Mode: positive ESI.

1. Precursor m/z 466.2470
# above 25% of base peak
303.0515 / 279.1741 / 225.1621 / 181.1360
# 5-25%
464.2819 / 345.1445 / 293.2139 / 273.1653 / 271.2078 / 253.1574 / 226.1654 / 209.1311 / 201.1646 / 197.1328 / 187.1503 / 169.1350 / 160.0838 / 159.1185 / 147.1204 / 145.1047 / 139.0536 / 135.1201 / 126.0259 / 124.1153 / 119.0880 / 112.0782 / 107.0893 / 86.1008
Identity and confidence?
No annotation. It comes off at 4.6 min.

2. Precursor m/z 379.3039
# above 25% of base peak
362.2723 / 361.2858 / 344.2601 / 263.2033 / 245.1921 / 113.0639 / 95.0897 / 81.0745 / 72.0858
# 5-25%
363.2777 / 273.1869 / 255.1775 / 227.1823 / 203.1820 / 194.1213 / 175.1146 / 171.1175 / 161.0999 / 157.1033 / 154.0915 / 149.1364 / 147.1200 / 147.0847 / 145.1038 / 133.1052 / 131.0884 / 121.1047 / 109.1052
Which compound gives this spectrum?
Unassigned. It comes off at 5.0 min.

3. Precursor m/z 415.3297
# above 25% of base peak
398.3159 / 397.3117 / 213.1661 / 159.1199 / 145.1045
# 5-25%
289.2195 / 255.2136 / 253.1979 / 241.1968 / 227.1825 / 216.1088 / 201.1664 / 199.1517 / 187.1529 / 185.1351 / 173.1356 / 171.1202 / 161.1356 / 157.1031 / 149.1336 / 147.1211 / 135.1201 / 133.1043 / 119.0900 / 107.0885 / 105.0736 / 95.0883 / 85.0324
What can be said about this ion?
Unassigned. It comes off at 5.5 min.

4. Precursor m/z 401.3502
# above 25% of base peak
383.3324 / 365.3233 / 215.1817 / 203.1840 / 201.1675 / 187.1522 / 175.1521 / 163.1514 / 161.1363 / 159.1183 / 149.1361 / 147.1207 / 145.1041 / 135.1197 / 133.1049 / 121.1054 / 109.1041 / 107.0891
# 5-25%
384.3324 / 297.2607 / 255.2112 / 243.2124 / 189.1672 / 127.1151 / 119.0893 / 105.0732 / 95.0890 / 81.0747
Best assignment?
No annotation. It comes off at 5.9 min.

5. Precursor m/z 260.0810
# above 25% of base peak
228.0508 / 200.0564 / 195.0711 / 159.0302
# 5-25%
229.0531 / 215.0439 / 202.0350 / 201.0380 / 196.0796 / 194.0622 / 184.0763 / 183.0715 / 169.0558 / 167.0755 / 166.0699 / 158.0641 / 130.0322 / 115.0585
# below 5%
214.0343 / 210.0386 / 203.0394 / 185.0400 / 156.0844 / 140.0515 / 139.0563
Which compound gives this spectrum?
Candidate ion formulas, none certain: C11H18NO2S2+ (73% of fragment height). It comes off at 6.0 min.

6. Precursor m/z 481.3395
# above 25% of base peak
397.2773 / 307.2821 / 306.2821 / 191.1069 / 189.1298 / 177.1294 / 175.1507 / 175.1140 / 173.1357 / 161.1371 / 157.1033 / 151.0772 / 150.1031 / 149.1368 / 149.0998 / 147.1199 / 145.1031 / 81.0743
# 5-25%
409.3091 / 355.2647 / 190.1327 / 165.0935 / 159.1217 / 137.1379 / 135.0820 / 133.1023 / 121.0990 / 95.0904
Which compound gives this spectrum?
Unassigned. It comes off at 6.3 min.

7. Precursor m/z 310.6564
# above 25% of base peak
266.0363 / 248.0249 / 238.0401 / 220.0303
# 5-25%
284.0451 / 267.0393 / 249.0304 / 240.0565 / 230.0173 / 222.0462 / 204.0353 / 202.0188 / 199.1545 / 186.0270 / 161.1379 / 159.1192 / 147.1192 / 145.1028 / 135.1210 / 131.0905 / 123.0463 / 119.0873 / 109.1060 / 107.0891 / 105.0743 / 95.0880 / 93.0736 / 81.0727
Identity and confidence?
No confident match or formula. It comes off at 6.3 min.

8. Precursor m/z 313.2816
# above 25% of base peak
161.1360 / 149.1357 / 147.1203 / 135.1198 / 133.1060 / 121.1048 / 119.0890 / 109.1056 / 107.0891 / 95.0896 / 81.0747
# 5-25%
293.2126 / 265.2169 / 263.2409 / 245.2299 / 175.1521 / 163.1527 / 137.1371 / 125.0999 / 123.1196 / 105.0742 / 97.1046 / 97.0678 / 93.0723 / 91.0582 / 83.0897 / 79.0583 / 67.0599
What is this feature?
No confident match or formula. It comes off at 6.4 min.

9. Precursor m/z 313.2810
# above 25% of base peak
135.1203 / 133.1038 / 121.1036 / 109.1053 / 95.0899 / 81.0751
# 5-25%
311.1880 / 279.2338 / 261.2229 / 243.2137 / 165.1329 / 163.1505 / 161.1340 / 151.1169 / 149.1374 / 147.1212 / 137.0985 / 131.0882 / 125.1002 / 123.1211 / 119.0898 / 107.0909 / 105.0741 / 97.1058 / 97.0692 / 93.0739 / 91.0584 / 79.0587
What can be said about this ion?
Not annotated. It comes off at 6.6 min.

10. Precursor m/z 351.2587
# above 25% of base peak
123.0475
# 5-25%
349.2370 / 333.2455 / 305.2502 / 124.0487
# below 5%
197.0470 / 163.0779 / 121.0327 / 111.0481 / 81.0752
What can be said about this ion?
Candidate ion formulas, none certain: C18H39O4S+ (61% of fragment height). It comes off at 6.6 min.

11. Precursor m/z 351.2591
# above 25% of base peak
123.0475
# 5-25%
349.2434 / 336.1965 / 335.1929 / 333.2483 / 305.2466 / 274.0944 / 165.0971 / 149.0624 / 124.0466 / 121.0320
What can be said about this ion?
Candidate ion formulas, none certain: C18H39O4S+ (51% of fragment height). Mass differences fit H2O to 333.2483. It comes off at 6.7 min.

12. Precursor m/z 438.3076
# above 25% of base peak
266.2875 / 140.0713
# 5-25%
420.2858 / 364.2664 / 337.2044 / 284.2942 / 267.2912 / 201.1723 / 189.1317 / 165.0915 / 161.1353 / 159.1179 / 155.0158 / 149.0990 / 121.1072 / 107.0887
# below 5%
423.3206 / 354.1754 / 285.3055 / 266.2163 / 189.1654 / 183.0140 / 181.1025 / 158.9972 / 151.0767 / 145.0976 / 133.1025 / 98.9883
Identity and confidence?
Candidate ion formulas, none certain: C25H44NO3S+ (77% of fragment height). It comes off at 6.8 min.

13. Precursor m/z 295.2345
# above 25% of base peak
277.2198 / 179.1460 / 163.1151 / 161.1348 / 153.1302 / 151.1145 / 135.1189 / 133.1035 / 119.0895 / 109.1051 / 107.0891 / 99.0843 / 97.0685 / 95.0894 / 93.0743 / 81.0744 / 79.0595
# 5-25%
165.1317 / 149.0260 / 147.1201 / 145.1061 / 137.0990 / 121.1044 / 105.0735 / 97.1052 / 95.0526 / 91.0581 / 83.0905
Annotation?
No confident match or formula. It comes off at 6.8 min.

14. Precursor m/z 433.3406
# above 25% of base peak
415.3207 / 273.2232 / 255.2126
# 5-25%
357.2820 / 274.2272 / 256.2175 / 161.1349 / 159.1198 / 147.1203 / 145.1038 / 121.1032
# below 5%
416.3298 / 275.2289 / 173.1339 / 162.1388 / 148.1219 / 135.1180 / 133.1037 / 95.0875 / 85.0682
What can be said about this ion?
Candidate ion formulas, none certain: C26H45N2O3+ (68% of fragment height). It comes off at 7.1 min.

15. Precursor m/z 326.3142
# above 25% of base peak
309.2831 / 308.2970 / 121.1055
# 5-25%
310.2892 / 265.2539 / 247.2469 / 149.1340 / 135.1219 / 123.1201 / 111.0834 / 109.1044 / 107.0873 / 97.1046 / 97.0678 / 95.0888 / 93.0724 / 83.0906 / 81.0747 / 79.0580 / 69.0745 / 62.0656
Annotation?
No annotation. It comes off at 7.7 min.

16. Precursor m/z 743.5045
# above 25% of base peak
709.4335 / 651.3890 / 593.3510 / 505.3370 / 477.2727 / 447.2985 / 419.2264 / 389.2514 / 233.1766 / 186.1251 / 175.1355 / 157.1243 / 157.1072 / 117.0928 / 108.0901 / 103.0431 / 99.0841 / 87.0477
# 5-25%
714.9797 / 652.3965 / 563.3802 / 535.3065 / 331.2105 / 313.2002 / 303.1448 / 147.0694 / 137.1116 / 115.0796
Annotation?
Unknown. It comes off at 8.6 min.

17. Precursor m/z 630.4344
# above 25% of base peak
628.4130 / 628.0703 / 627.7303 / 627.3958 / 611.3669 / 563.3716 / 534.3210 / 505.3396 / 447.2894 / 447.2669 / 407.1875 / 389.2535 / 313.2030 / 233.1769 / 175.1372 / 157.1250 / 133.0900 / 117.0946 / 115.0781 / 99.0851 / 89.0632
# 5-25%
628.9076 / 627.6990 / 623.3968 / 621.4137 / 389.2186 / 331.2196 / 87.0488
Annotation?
Reads as siloxane background ion. This scan alone may not settle the call. (p = 0.93). It comes off at 9.0 min.

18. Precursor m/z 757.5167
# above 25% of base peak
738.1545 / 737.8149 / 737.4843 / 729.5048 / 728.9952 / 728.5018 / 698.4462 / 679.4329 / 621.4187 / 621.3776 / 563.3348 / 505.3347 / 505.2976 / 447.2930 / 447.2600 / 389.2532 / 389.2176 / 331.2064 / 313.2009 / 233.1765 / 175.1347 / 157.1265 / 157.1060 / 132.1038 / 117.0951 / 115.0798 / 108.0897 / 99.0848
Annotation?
Mass differences fit C3H9N to 698.4462. It comes off at 9.0 min.

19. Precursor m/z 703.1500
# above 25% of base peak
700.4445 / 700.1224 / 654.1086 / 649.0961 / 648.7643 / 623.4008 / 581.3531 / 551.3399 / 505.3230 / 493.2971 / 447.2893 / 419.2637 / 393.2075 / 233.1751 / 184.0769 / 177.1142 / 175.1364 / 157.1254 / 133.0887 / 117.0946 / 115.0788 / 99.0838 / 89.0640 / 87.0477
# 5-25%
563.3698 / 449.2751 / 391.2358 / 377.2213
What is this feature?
Reads as siloxane background ion. This scan alone may not settle the call. (p = 0.93). It comes off at 9.5 min.

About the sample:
Sample origin: Mus musculus
Mass spectrometer: impact
This injection: health: Chagas disease (infected); material: feces; treatment: Trypanosoma cruzi infection (CL+Luc); infection phase: post; time: day 64 post-infection; method: LC-MS C18 positive ESI, maXis Impact; latitude and longitude as deposited: 32.84 N, 117.26 W; extract: 50% methanol
Accession: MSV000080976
